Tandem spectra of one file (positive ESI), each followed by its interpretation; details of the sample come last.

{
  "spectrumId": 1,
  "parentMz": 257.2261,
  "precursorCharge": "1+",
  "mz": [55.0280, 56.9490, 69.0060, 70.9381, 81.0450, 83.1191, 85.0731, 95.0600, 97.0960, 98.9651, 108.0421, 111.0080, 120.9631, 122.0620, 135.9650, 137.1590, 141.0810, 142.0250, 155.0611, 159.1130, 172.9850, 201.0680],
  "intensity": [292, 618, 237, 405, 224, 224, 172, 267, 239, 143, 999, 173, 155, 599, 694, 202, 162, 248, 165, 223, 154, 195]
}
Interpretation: No annotation. RT = 0.8 min

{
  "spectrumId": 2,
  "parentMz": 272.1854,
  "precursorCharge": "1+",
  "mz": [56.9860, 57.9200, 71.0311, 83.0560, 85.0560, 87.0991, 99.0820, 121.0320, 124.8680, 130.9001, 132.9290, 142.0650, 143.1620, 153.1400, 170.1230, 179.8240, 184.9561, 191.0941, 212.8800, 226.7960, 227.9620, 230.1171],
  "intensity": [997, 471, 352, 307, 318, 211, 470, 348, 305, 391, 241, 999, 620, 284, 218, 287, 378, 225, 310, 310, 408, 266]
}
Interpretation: Tentative composition C14H26NO4+. Much of the strong signal is not assigned to this ion. RT = 0.8 min

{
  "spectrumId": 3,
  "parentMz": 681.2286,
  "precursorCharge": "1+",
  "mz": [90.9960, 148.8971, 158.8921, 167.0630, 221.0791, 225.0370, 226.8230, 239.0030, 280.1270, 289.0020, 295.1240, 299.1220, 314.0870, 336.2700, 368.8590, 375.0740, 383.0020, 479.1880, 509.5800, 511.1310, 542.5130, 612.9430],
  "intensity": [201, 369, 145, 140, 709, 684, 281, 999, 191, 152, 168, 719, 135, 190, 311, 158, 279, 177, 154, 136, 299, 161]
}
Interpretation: Tentative formulas, best first: C26H41N4O15S+ 0.20. RT = 0.8 min

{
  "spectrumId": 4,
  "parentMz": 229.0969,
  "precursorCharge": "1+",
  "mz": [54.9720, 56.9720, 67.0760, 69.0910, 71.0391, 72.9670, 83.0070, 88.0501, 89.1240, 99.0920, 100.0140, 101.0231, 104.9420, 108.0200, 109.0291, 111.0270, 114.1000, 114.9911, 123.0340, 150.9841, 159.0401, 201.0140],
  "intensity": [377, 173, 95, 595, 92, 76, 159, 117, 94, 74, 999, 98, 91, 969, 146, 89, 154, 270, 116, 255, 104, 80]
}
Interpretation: No annotation. RT = 0.8 min

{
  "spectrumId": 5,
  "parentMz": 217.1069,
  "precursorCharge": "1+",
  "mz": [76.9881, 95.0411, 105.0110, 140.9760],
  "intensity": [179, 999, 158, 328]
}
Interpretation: Tentative composition C10H17O5+. Another ion of the same compound would help confirm this. Much of the strong signal is not assigned to this ion. RT = 0.8 min

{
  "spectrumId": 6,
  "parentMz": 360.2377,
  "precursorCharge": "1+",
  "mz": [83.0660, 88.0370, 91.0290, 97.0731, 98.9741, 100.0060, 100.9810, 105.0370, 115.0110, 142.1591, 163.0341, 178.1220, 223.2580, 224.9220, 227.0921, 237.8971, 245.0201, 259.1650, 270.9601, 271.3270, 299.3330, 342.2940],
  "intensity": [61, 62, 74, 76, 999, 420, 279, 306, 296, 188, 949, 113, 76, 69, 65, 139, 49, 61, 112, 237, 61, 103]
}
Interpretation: Tentative composition C18H34NO6+. A better scan would help confirm this. Much of the strong signal is not assigned to this ion. RT = 0.8 min

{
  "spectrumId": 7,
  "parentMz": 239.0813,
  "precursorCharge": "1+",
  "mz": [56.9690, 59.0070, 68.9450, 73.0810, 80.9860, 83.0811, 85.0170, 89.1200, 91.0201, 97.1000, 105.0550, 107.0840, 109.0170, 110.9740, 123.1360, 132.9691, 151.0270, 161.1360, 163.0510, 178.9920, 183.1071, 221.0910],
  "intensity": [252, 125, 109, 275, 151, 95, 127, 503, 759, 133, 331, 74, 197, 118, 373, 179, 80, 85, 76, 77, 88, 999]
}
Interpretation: Unknown. RT = 0.9 min

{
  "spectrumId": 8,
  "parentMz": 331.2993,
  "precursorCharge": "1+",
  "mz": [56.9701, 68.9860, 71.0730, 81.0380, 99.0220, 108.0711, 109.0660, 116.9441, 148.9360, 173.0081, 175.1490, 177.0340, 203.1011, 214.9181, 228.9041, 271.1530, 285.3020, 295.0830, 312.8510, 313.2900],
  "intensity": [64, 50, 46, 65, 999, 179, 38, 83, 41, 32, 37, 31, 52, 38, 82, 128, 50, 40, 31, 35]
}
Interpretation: Tentative formulas, best first: C23H39O+ 0.30. RT = 0.9 min

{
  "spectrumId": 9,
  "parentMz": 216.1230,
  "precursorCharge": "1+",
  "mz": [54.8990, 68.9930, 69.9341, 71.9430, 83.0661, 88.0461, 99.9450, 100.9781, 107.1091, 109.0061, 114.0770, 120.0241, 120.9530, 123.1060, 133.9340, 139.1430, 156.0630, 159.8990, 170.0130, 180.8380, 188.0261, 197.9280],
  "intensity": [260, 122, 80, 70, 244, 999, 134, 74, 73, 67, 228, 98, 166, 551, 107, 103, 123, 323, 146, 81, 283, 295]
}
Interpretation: Tentative composition C10H18NO4+. Much of the strong signal is not assigned to this ion. RT = 0.9 min

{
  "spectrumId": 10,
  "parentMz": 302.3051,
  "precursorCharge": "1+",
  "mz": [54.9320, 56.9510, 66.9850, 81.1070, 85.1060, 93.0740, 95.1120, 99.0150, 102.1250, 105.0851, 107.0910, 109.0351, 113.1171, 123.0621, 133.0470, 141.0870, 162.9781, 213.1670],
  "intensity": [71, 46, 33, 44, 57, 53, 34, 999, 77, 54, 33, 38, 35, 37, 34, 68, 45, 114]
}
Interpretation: Tentative composition C18H40NO2+. Much of the strong signal is not assigned to this ion. RT = 0.9 min

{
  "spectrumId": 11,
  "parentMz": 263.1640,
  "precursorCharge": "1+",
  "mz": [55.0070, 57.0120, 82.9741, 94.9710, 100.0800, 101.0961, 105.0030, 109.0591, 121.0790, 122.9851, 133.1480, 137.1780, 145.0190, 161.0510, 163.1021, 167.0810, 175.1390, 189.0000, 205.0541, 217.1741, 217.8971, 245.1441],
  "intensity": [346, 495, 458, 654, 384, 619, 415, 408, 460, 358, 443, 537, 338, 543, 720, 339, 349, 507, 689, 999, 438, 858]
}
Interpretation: Unassigned. RT = 0.9 min

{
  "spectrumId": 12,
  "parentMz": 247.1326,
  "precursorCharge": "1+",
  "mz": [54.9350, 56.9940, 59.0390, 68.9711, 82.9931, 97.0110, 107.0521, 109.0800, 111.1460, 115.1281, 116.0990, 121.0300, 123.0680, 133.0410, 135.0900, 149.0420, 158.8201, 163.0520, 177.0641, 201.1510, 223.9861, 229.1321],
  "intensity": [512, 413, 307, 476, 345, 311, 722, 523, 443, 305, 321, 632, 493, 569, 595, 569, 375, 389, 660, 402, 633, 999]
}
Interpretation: Unassigned. RT = 0.9 min

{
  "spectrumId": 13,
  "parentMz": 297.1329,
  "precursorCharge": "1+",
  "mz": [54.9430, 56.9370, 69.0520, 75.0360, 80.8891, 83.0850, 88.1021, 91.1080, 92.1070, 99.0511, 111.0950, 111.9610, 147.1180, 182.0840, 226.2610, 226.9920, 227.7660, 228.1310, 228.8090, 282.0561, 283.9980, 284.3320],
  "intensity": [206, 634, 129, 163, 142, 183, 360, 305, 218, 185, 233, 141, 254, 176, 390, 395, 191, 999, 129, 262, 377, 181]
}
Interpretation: Unassigned. RT = 1.0 min

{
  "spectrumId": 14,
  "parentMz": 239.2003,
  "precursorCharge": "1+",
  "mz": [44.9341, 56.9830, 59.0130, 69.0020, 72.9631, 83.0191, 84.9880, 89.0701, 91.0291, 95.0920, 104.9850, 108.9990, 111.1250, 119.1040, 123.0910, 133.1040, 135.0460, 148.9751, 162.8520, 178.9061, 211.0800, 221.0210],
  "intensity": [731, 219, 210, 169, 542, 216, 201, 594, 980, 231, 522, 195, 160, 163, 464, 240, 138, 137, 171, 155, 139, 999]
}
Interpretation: Tentative composition C15H27O2+. Much of the strong signal is not assigned to this ion. RT = 1.0 min

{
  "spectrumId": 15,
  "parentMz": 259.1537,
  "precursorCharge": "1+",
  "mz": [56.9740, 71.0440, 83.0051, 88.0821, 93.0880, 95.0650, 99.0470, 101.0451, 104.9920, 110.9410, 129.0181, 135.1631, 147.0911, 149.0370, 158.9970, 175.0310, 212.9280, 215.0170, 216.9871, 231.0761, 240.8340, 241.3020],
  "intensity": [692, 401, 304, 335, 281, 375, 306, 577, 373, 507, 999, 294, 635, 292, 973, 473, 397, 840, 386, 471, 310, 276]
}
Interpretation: No confident match or formula. RT = 1.0 min

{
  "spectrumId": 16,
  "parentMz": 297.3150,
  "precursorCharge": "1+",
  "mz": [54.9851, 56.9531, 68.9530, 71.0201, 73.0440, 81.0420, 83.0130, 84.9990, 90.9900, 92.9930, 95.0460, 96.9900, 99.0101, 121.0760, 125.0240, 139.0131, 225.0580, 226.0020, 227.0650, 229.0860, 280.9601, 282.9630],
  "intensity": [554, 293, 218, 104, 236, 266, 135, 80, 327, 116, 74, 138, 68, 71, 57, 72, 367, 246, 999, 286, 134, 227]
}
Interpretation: Unassigned. RT = 1.0 min

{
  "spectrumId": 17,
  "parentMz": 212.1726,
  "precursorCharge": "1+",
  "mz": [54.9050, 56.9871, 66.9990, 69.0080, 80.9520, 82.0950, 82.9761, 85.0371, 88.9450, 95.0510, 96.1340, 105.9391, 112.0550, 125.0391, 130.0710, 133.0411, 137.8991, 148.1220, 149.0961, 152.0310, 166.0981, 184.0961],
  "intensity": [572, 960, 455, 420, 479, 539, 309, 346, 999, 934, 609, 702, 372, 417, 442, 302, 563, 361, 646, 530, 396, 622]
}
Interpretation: Unknown. RT = 1.0 min

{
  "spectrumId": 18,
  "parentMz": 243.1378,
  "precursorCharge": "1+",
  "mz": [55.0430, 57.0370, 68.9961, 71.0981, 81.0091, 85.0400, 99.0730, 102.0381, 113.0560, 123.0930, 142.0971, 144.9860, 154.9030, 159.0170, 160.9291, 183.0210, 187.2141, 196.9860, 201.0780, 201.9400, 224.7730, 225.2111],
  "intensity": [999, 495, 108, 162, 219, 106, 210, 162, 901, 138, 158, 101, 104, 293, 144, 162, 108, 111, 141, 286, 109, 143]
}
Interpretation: No annotation. RT = 1.0 min

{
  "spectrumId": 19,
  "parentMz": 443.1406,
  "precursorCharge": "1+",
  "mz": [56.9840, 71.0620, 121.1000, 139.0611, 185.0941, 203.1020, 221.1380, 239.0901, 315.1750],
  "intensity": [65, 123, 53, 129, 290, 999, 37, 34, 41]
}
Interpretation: Tentative formulas, best first: C17H23N4O10+ 0.14. RT = 1.1 min

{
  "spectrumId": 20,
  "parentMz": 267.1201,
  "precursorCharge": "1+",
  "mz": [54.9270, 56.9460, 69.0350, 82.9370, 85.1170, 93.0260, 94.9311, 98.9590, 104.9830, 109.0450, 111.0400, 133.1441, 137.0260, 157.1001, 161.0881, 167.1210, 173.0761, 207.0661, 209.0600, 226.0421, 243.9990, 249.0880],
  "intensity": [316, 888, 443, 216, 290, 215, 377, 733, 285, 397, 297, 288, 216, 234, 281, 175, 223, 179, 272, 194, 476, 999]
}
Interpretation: No annotation. RT = 1.1 min

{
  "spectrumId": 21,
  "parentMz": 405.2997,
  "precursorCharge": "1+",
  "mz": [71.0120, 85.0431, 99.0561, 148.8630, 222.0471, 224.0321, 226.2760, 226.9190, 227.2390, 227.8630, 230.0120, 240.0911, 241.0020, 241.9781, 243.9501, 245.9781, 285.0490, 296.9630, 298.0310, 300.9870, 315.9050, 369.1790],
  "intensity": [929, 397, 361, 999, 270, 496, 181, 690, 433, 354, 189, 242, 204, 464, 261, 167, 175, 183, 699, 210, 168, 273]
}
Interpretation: No confident match or formula. RT = 1.1 min

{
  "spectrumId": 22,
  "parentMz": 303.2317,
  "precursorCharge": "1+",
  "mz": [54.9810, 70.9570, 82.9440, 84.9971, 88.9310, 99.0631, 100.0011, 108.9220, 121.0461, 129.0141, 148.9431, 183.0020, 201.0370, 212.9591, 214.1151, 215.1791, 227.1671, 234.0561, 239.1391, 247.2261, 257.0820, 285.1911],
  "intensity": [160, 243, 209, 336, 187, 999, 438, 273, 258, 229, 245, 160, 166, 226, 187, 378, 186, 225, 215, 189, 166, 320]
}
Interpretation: Tentative composition C20H31O2+. Much of the strong signal is not assigned to this ion. RT = 1.1 min

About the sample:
Organism or sample type: Homo sapiens
Instrument: Orbitrap Eclipse
Study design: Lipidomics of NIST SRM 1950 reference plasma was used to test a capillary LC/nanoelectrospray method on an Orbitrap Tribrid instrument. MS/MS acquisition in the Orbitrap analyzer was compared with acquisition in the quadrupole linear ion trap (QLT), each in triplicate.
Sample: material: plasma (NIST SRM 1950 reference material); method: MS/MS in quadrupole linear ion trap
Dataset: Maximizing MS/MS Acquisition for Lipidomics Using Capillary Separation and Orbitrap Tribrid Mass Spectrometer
